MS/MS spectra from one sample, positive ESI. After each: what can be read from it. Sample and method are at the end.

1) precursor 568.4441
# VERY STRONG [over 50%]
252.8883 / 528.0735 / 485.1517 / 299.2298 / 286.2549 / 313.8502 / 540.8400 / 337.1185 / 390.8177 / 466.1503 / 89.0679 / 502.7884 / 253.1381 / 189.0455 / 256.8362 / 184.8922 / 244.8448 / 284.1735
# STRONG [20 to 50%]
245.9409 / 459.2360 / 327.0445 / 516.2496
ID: No confident match or formula. It comes off at 7.9 min.

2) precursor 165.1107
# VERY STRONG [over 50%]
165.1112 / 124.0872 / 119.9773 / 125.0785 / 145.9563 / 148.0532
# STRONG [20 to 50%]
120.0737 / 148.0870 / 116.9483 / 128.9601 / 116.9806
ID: Ion formula probably C6H14N4Na+. The call may need more than this one scan. It comes off at 9.6 min.

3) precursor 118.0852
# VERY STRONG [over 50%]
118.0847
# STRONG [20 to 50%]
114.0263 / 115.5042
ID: Ion formula probably C5H12NO2+. A better scan would help confirm this. It comes off at 3.2 min.

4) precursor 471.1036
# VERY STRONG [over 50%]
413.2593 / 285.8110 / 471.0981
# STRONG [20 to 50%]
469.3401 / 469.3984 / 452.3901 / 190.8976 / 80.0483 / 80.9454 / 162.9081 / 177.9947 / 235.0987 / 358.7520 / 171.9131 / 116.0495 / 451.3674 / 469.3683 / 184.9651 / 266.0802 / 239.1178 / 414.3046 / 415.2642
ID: Not annotated. It comes off at 8.6 min.

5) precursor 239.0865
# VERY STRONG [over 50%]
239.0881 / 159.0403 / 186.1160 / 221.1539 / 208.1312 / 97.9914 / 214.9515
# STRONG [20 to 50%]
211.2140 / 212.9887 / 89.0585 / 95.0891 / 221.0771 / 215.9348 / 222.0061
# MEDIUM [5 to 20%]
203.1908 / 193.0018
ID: Precursor loses H2O to 221.0771. It comes off at 1.8 min.

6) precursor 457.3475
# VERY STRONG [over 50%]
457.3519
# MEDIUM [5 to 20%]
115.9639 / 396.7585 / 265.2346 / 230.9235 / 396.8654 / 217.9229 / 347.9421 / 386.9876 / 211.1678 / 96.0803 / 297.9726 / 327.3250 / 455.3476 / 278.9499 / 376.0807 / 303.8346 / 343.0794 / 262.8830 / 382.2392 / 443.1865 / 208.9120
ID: Ion formula C24H50NaO6+; adduct and structure open. Another ion of the same compound would help confirm this. It comes off at 7.5 min.

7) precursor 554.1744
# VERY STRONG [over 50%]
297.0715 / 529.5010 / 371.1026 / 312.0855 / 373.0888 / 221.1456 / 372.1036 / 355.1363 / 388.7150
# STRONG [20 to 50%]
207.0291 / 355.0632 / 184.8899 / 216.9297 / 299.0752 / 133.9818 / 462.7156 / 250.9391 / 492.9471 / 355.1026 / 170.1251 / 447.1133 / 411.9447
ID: Likely siloxane background ion. A better scan would help confirm this. It comes off at 7.9 min.

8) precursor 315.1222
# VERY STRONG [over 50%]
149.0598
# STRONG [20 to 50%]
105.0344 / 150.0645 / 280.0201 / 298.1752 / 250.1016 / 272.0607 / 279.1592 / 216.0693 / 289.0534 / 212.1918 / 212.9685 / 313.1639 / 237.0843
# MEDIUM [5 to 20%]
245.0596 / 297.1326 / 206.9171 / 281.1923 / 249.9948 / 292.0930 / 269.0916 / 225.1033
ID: Ion formula probably C18H19O5+. Some main peaks are unassigned, so the spectrum may be mixed. It comes off at 4.2 min.

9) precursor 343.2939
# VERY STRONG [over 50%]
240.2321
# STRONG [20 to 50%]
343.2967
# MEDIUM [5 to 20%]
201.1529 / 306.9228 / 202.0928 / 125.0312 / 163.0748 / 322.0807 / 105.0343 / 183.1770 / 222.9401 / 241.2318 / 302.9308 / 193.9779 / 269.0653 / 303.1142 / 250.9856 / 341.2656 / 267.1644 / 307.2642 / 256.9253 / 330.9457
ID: Ion formula C19H39N2O3+; adduct and structure open. It comes off at 4.8 min.

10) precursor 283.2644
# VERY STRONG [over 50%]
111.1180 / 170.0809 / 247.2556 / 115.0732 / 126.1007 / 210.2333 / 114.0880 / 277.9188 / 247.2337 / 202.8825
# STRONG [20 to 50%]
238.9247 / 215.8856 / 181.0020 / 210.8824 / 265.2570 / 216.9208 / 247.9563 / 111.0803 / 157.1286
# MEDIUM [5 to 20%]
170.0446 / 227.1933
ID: Ion formula probably C18H35O2+. A better scan would help confirm this. Some main peaks are unassigned, so the spectrum may be mixed. It comes off at 7.4 min.

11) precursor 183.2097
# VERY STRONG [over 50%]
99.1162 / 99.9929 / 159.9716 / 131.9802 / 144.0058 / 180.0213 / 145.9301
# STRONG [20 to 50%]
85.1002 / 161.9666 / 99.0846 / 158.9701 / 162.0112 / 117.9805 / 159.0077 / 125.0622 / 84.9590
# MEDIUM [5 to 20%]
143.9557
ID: Not annotated. It comes off at 7.0 min.

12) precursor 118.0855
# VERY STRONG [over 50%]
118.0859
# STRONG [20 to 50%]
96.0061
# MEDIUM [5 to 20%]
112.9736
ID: Ion formula probably C5H12NO2+. A better scan would help confirm this. It comes off at 2.6 min.

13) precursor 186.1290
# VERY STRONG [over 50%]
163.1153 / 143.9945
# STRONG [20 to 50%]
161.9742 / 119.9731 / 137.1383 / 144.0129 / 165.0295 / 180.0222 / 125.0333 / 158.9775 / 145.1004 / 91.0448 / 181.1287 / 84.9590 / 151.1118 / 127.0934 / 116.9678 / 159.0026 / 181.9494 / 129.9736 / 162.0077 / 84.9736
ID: No annotation. It comes off at 3.0 min.

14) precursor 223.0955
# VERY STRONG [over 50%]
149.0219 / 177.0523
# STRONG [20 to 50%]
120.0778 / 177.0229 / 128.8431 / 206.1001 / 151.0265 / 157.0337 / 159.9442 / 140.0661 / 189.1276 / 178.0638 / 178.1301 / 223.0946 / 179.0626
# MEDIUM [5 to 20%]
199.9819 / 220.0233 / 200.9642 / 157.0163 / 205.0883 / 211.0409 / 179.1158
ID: Ion C12H15O4+, likely [M+H]+ of C12H14O4; structure open. Some main peaks are unassigned, so the spectrum may be mixed. It comes off at 4.8 min.

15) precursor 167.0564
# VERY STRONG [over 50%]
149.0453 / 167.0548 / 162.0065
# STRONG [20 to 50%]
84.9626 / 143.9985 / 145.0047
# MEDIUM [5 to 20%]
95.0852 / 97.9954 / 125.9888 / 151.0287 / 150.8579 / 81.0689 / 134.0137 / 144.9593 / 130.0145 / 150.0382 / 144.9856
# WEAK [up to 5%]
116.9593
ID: Precursor loses H2O to 149.0453. It comes off at 3.0 min.

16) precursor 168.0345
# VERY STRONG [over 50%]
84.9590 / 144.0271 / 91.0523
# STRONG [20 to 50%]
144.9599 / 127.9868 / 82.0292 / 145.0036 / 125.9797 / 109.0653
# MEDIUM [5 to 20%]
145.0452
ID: Not annotated. It comes off at 2.5 min.

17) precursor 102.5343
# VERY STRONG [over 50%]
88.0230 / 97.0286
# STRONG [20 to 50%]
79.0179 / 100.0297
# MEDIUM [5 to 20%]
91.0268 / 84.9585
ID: No annotation. It comes off at 4.8 min.

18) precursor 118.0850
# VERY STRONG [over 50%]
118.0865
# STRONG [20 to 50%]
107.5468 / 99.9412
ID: Ion formula probably C5H12NO2+. A better scan would help confirm this. It comes off at 2.2 min.

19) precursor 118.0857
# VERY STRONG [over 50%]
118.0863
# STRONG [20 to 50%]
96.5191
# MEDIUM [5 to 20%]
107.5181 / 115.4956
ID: Ion formula probably C5H12NO2+. A better scan would help confirm this. It comes off at 0.8 min.

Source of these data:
Instrument: maXis
This injection: run type: blank; method: C18 reverse phase, ESI positive, maXis Impact HD
Project: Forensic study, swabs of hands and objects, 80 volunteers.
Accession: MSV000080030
